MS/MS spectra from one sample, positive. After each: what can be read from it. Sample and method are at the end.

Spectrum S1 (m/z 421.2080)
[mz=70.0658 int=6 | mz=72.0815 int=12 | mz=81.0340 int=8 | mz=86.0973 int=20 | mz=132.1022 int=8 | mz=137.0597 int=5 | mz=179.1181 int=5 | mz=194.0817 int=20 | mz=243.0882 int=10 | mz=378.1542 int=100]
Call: Low-mass fragments fit 132.1022 C6H14NO2+, 86.0973 C5H12N+, 81.0340 C5H5O+, 72.0815 C4H10N+, 70.0658 C4H8N+. Often a marker: 86.0973 (leucine or isoleucine immonium); isomers are possible. Ranked ion formulas (unconfirmed): C20H29N4O6+, score 0.14. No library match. RT 9.7 min.

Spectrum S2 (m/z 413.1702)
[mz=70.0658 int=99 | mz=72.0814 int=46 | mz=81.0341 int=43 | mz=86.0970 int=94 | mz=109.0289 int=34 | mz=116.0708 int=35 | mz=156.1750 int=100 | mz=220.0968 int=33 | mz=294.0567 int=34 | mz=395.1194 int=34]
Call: Low-mass fragments fit 156.1750 C10H22N+, 116.0708 C5H10NO2+, 109.0289 C6H5O2+, 86.0970 C5H12N+, 81.0341 C5H5O+, 72.0814 C4H10N+, 70.0658 C4H8N+. Often a marker: 86.0970 (leucine or isoleucine immonium), 70.0658 (proline immonium); isomers are possible. Ranked ion formulas (unconfirmed): C14H29N4O8S+, score 0.08. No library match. RT 9.7 min.

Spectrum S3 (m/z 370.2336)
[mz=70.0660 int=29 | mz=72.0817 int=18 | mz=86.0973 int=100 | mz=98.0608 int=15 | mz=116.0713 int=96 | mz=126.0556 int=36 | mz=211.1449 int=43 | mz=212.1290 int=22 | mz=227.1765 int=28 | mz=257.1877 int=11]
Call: C18H32N3O5+; most likely C18H31N3O5 as [M+H]+. No structure assigned. Likely class: Carboxylic acids and derivatives. RT 9.7 min.
Peak assignments: 70.0660 C4H8N+ | 72.0817 C4H10N+ | 86.0973 C5H12N+ | 98.0608 C5H8NO+ | 116.0713 C5H10NO2+ | 126.0556 C6H8NO2+ | 211.1449 C11H19N2O2+ | 212.1290 C11H18NO3+ | 227.1765 C12H23N2O2+ | 257.1877 C13H25N2O3+

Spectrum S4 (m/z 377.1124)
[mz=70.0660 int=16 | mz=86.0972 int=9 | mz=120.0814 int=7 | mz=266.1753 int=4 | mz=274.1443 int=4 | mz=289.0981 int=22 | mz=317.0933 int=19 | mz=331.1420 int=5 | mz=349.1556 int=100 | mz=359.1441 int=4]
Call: Ion formula probably C21H17N2O5+. This scan alone may not settle the call. RT 9.7 min.

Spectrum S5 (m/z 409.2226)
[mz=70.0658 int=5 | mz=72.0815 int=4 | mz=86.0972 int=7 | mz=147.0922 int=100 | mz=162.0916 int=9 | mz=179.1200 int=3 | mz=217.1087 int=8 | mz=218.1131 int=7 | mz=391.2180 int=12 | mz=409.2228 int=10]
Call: Ion formula probably C22H33O7+. The call may need more than this one scan. Some main peaks are unassigned, so the spectrum may be mixed. RT 9.7 min.

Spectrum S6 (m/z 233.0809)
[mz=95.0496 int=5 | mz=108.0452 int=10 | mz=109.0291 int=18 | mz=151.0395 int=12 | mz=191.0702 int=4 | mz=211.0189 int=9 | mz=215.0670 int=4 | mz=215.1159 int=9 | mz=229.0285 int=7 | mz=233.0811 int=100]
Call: Precursor loses C2H2O to 191.0702. Low-mass fragments fit 109.0291 C6H5O2+, 108.0452 C6H6NO+, 95.0496 C6H7O+. No formula scored well. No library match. RT 9.7 min.

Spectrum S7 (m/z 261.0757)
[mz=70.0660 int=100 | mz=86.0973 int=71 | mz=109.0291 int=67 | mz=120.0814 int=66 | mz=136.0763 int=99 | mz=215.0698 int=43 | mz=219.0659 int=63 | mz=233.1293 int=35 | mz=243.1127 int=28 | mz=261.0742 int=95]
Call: Precursor loses C2H2O to 219.0659. Low-mass fragments fit 109.0291 C6H5O2+, 86.0973 C5H12N+, 70.0660 C4H8N+. Often a marker: 86.0973 (leucine or isoleucine immonium), 70.0660 (proline immonium); isomers are possible. No formula scored well. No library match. RT 9.7 min.

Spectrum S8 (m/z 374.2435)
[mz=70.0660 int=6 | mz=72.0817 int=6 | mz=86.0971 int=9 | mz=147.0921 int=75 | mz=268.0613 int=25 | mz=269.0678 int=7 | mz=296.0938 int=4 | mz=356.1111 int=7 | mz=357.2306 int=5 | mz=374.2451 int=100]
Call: Ion formula probably C21H32N3O3+. Another ion of the same compound would help confirm this. RT 9.7 min.
Peak assignments: 70.0660 C4H8N+ | 72.0817 C4H10N+ | 86.0971 C5H12N+ | 147.0921 C9H11N2+ | 374.2451 precursor

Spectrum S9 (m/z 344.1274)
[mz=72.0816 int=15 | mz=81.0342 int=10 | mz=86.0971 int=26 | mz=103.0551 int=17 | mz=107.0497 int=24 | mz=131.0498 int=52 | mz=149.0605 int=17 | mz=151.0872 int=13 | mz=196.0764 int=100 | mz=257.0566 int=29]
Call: Reads as calcium adduct ion (CaC16H22N3O3+). RT 9.7 min.

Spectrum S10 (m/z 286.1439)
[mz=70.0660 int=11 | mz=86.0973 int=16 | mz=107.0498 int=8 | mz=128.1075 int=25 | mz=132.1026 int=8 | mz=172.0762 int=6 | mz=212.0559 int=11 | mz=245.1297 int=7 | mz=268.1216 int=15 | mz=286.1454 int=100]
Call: C17H20NO3+; most likely C17H19NO3 as [M+H]+. No structure assigned. RT 9.7 min.
Peak assignments: 70.0660 C4H8N+ | 86.0973 C5H12N+ | 107.0498 C7H7O+ | 128.1075 C7H14NO+ | 132.1026 C6H14NO2+ | 172.0762 C11H10NO+ | 286.1454 precursor

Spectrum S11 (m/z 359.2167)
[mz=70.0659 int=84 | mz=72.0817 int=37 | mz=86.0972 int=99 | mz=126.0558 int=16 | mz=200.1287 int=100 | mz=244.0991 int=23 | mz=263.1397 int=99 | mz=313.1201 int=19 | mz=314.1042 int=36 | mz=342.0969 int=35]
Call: Low-mass fragments fit 126.0558 C6H8NO2+, 86.0972 C5H12N+, 72.0817 C4H10N+, 70.0659 C4H8N+. Often a marker: 86.0972 (leucine or isoleucine immonium), 70.0659 (proline immonium); isomers are possible. Ranked ion formulas (unconfirmed): C17H31N2O6+, score 0.20. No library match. RT 9.7 min.

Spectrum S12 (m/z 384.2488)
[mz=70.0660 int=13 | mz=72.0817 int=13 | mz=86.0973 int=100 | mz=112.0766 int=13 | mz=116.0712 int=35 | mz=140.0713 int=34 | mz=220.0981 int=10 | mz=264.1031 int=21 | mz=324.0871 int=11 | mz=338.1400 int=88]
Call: Low-mass fragments fit 140.0713 C7H10NO2+, 116.0712 C5H10NO2+, 112.0766 C6H10NO+, 86.0973 C5H12N+, 72.0817 C4H10N+, 70.0660 C4H8N+. Often a marker: 86.0973 (leucine or isoleucine immonium); isomers are possible. No formula scored well. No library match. RT 9.7 min.

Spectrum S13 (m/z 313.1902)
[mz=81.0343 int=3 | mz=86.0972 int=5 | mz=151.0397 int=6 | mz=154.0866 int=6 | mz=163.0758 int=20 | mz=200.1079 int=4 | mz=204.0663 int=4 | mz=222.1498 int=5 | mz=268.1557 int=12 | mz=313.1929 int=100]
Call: Low-mass fragments fit 154.0866 C8H12NO2+, 86.0972 C5H12N+, 81.0343 C5H5O+. Often a marker: 86.0972 (leucine or isoleucine immonium); isomers are possible. No formula scored well. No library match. RT 9.7 min.

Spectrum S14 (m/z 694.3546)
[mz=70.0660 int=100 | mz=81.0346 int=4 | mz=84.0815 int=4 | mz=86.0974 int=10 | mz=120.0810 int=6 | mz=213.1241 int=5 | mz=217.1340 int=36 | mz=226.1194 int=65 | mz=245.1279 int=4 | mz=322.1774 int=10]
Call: Low-mass fragments fit 120.0810 C8H10N+, 86.0974 C5H12N+, 70.0660 C4H8N+. Often a marker: 70.0660 (proline immonium); isomers are possible. No formula scored well. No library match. RT 9.7 min.

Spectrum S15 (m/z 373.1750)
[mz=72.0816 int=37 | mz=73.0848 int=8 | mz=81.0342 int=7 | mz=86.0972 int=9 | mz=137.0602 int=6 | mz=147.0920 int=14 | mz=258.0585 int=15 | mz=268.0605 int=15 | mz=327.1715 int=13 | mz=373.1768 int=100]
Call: Ion formula probably C20H25N2O5+. RT 9.7 min.
Peak assignments: 72.0816 C4H10N+ | 81.0342 C5H5O+ | 86.0972 C5H12N+ | 137.0602 C8H9O2+ | 147.0920 C9H11N2+ | 327.1715 C19H23N2O3+ (CH2O2 lost) | 373.1768 precursor

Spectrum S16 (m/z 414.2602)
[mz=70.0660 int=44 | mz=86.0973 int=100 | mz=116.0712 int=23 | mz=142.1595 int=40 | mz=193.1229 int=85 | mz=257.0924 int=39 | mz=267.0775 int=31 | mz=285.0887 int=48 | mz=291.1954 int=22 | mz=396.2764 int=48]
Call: Low-mass fragments fit 142.1595 C9H20N+, 116.0712 C5H10NO2+, 86.0973 C5H12N+, 70.0660 C4H8N+. Often a marker: 86.0973 (leucine or isoleucine immonium), 70.0660 (proline immonium); isomers are possible. No formula scored well. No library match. RT 9.7 min.

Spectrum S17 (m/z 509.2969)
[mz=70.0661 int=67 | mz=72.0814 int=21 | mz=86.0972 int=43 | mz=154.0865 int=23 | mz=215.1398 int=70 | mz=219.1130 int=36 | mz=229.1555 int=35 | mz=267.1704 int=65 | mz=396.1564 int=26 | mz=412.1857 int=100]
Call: Low-mass fragments fit 86.0972 C5H12N+, 72.0814 C4H10N+, 70.0661 C4H8N+. Often a marker: 86.0972 (leucine or isoleucine immonium), 70.0661 (proline immonium); isomers are possible. No formula scored well. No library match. RT 9.7 min.

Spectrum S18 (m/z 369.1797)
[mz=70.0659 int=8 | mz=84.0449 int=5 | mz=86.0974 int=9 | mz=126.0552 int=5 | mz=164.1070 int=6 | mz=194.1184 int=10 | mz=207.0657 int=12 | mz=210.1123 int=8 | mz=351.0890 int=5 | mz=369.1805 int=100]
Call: Low-mass fragments fit 126.0552 C6H8NO2+, 86.0974 C5H12N+, 84.0449 C4H6NO+, 70.0659 C4H8N+. Often a marker: 86.0974 (leucine or isoleucine immonium), 84.0449 (glutamate or glutamine fragment), 70.0659 (proline immonium); isomers are possible. No formula scored well. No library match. RT 9.7 min.

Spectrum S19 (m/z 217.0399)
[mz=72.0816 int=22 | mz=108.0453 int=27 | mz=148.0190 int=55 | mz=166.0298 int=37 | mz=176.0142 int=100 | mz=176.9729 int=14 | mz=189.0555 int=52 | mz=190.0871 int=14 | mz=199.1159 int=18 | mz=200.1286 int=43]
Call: Low-mass fragments fit 108.0453 C6H6NO+. No formula scored well. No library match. RT 9.7 min.

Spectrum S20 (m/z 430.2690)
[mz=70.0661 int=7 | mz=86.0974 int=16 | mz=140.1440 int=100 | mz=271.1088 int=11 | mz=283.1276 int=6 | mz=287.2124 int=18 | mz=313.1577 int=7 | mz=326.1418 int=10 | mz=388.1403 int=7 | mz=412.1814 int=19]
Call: Low-mass fragments fit 140.1440 C9H18N+, 86.0974 C5H12N+, 70.0661 C4H8N+. Often a marker: 86.0974 (leucine or isoleucine immonium); isomers are possible. Ranked ion formulas (unconfirmed): C20H42NNaO5P+, score 0.10. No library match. RT 9.7 min.

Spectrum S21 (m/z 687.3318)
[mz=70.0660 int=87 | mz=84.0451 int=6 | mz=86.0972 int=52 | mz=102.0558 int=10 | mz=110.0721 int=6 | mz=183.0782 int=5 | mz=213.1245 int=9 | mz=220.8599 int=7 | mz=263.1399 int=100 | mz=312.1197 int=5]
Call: Ion formula probably C33H47N6O10+. Likely class: Polypeptides. RT 9.7 min.
Peak assignments: 70.0660 C4H8N+ | 84.0451 C4H6NO+ | 86.0972 C5H12N+ | 102.0558 C4H8NO2+ | 110.0721 C5H8N3+ | 183.0782 C8H11N2O3+ | 213.1245 C10H17N2O3+ | 263.1399 C14H19N2O3+ | 312.1197 C13H18N3O6+

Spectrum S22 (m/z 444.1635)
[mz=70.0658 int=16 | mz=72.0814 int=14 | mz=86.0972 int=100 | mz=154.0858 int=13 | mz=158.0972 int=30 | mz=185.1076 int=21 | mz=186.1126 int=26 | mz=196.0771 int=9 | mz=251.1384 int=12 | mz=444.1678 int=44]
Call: Low-mass fragments fit 158.0972 C11H12N+, 86.0972 C5H12N+, 72.0814 C4H10N+, 70.0658 C4H8N+. Often a marker: 86.0972 (leucine or isoleucine immonium), 70.0658 (proline immonium); isomers are possible. No formula scored well. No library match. RT 9.7 min.

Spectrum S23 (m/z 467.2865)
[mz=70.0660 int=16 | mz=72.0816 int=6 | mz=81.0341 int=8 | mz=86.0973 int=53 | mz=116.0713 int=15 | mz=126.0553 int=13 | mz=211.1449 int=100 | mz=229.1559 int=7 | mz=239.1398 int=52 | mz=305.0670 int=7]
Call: Ion formula probably C23H39N4O6+. RT 9.7 min.
Peak assignments: 70.0660 C4H8N+ | 72.0816 C4H10N+ | 81.0341 C5H5O+ | 86.0973 C5H12N+ | 116.0713 C5H10NO2+ | 126.0553 C6H8NO2+ | 211.1449 C11H19N2O2+ | 229.1559 C11H21N2O3+ | 239.1398 C12H19N2O3+

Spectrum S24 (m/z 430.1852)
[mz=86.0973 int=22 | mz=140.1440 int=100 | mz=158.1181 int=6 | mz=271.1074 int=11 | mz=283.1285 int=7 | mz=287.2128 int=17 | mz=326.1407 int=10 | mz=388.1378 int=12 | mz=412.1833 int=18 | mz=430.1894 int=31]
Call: Low-mass fragments fit 158.1181 C8H16NO2+, 140.1440 C9H18N+, 86.0973 C5H12N+. Often a marker: 86.0973 (leucine or isoleucine immonium); isomers are possible. No formula scored well. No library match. RT 9.7 min.

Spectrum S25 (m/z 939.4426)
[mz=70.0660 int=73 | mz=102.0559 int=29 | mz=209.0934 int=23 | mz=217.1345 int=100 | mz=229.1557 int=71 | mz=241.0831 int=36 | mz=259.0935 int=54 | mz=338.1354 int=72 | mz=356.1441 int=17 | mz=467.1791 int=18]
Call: Low-mass fragments fit 102.0559 C4H8NO2+, 70.0660 C4H8N+. Often a marker: 70.0660 (proline immonium); isomers are possible. No formula scored well. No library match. RT 9.7 min.

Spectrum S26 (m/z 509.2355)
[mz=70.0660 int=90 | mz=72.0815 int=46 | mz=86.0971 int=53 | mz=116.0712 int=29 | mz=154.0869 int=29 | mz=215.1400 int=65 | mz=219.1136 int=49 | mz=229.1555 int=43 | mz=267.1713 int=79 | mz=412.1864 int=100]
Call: Low-mass fragments fit 154.0869 C8H12NO2+, 116.0712 C5H10NO2+, 86.0971 C5H12N+, 72.0815 C4H10N+, 70.0660 C4H8N+. Often a marker: 86.0971 (leucine or isoleucine immonium), 70.0660 (proline immonium); isomers are possible. No formula scored well. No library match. RT 9.7 min.

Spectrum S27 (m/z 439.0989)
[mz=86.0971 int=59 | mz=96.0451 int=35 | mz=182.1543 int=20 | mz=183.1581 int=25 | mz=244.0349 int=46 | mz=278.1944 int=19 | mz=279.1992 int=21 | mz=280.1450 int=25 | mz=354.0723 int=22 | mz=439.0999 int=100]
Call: Low-mass fragments fit 96.0451 C5H6NO+, 86.0971 C5H12N+. Often a marker: 86.0971 (leucine or isoleucine immonium); isomers are possible. Ranked ion formulas (unconfirmed): C21H25BrN2NaO2+, score 0.10. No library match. RT 9.7 min.

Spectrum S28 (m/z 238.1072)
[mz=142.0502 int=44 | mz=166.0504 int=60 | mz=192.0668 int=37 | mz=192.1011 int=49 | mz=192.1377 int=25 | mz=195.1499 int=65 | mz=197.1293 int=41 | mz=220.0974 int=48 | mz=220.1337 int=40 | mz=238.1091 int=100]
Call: Ion formula probably C12H16NO4+. RT 9.7 min.
Peak assignments: 142.0502 C6H8NO3+ (C6H8O lost) | 166.0504 C8H8NO3+ (C4H8O lost) | 192.0668 C10H10NO3+ (C2H6O lost) | 220.0974 C12H14NO3+ (H2O lost) | 238.1091 precursor

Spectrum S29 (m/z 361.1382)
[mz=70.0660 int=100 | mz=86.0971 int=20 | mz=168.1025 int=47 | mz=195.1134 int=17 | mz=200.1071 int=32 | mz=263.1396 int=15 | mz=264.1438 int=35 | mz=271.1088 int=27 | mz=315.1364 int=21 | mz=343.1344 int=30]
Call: Ion formula probably C18H21N2O6+. RT 9.7 min.
Peak assignments: 70.0660 C4H8N+ | 86.0971 C5H12N+ | 168.1025 C9H14NO2+ | 195.1134 C10H15N2O2+ | 200.1071 C13H14NO+ | 263.1396 C14H19N2O3+ (C4H2O3 lost) | 271.1088 C15H15N2O3+ (C3H6O3 lost) | 315.1364 C17H19N2O4+ (CH2O2 lost)

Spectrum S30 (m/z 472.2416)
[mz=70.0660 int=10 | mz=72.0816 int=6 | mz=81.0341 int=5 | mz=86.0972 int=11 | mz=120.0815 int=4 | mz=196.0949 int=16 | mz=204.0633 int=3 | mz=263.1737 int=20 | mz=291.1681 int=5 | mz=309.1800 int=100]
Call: Low-mass fragments fit 86.0972 C5H12N+, 72.0816 C4H10N+, 70.0660 C4H8N+. No formula scored well. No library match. RT 9.7 min.

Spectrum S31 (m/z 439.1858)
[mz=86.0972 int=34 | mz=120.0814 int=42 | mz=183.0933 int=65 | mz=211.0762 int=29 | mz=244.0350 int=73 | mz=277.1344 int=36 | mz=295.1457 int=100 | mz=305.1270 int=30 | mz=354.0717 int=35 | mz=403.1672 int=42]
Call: Precursor loses 2 H2O to 403.1672, C6H10O5 to 277.1344. Low-mass fragments fit 120.0814 C8H10N+, 86.0972 C5H12N+. Often a marker: 120.0814 (phenylalanine immonium), 86.0972 (leucine or isoleucine immonium); isomers are possible. No formula scored well. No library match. RT 9.7 min.

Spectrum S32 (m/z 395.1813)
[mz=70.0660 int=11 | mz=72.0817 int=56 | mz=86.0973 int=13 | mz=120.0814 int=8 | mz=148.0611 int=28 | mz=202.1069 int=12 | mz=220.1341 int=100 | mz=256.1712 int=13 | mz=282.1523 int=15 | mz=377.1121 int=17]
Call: Low-mass fragments fit 148.0611 C5H10NO4+, 120.0814 C8H10N+, 86.0973 C5H12N+, 72.0817 C4H10N+, 70.0660 C4H8N+. Ranked ion formulas (unconfirmed): C19H27N2O7+, score 0.34. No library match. RT 9.7 min.

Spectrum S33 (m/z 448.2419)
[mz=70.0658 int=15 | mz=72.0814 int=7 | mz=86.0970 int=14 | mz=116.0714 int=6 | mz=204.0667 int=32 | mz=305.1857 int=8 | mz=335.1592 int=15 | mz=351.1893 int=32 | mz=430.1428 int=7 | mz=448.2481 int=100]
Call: Low-mass fragments fit 116.0714 C5H10NO2+, 86.0970 C5H12N+, 72.0814 C4H10N+, 70.0658 C4H8N+. Often a marker: 86.0970 (leucine or isoleucine immonium), 70.0658 (proline immonium); isomers are possible. Ranked ion formulas (unconfirmed): C21H35N3NaO6+, score 0.21. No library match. RT 9.7 min.

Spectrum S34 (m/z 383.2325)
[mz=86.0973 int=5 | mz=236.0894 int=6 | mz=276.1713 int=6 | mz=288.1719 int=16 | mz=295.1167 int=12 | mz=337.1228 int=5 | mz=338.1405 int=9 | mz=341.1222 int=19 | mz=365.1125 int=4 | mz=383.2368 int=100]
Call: Low-mass fragments fit 86.0973 C5H12N+. Often a marker: 86.0973 (leucine or isoleucine immonium); isomers are possible. No formula scored well. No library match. RT 9.7 min.

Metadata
Source given for the study: cereal vinegar sediment (food)
Instrument: Q Exactive HF-X
Sample: method: positive mode, HSS T3, Q Exactive HF-X; extract: 80% methanol; material: cereal vinegar sediment
Data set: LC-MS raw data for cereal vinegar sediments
Keywords: cereal vinegar sediment, LC-MS
